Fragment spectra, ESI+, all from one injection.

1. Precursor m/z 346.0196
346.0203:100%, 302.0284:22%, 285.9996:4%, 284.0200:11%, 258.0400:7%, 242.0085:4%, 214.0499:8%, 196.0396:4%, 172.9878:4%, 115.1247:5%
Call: Reads as metal adduct ion. It comes off at 0.5 min.

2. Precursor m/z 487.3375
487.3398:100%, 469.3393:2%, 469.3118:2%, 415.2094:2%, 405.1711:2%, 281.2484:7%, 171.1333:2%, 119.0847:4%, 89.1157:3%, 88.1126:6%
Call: Fragments with one fitting formula: 119.0847 C9H11+, 88.1126 C5H14N+. It comes off at 1.0 min.

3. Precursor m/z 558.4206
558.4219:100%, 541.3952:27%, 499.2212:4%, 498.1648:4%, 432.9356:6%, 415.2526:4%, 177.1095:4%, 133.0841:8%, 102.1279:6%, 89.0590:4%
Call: Fragments with one fitting formula: 102.1279 C6H16N+, 89.0590 C4H9O2+. It comes off at 1.0 min.

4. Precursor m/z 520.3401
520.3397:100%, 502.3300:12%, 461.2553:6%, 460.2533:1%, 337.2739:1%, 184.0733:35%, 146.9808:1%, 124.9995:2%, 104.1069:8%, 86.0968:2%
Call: Precursor loses H2O to 502.3300. Tentatively the lipid LPC 18:2 (C26H50NO7P, [M+H]+). It comes off at 1.5 min.

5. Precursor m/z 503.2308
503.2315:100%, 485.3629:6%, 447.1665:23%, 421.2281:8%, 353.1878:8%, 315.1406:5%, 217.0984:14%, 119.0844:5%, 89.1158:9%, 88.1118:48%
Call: Precursor loses C4H8 to 447.1665. Fragments with one fitting formula: 88.1118 C5H14N+. It comes off at 1.1 min.

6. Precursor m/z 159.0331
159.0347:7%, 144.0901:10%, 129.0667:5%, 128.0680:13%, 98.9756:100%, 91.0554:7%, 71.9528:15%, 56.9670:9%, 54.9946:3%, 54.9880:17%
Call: Reads as inorganic or metal-containing ion. It comes off at 1.2 min.

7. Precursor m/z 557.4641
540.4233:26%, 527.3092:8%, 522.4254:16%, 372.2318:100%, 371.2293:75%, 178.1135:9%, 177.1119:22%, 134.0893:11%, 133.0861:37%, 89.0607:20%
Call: Precursor loses H2O + NH3 to 522.4254. Fragments with one fitting formula: 89.0607 C4H9O2+. It comes off at 1.6 min.

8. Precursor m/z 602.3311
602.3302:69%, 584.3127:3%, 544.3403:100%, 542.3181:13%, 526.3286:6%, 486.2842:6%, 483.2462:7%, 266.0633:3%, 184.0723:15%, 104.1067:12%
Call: Fragments with one fitting formula: 104.1067 C5H14NO+. Tentative formulas, best first: C26H53NO12P+ (93% of fragment height). It comes off at 1.3 min.

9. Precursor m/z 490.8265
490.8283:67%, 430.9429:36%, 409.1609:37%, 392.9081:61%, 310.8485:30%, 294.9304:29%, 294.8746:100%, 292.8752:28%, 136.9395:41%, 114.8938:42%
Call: Reads as inorganic or metal-containing ion. It comes off at 0.5 min.

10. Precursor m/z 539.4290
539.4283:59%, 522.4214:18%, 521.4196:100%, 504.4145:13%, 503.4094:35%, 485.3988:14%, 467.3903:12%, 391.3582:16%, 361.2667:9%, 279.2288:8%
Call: Ion C32H59O6+, likely [M+H]+ of C32H58O6; structure open. It comes off at 1.5 min.
Ranked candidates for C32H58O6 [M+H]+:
  13,20-dioxodotriacontanedioic acid, O=C(O)CCCCCCCCCCCC(=O)CCCCCCC(=O)CCCCCCCCCCCC(=O)O, p=0.11
  none of these, p=0.89

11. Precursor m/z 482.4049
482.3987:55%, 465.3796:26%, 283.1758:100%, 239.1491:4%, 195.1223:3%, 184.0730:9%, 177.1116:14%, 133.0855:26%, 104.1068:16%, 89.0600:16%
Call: Fragments with one fitting formula: 104.1068 C5H14NO+, 89.0600 C4H9O2+. It comes off at 2.0 min.

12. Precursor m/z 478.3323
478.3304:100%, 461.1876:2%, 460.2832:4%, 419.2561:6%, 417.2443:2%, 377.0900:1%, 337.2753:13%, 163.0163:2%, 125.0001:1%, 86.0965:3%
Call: Precursor loses C3H9N to 419.2561. Tentative composition C24H49NO6P+. Another ion of the same compound would help confirm this. It comes off at 1.6 min.

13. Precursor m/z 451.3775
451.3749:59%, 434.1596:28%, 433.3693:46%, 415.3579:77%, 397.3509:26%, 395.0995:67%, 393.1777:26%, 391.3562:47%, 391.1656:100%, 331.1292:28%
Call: Precursor loses C2H4O2 to 391.3562. Tentative composition C28H51O4+. It comes off at 1.1 min.

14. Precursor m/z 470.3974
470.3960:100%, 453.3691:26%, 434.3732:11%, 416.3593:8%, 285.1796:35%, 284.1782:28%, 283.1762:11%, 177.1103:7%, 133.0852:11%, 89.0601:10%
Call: Precursor loses NH3 to 453.3691, 2 H2O to 434.3732. Tentative composition C24H54NO7+. The selected precursor is its M+2 isotope peak. It comes off at 1.8 min.

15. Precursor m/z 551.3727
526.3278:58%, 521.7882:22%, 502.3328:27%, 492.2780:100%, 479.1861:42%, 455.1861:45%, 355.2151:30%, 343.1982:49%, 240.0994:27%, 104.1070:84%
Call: Fragments with one fitting formula: 104.1070 C5H14NO+. It comes off at 1.3 min.

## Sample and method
Run type: pooled QC
Title: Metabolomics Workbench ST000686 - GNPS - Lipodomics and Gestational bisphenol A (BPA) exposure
Keywords: Metabolomics Workbench, ST000686, MS analysis
MassIVE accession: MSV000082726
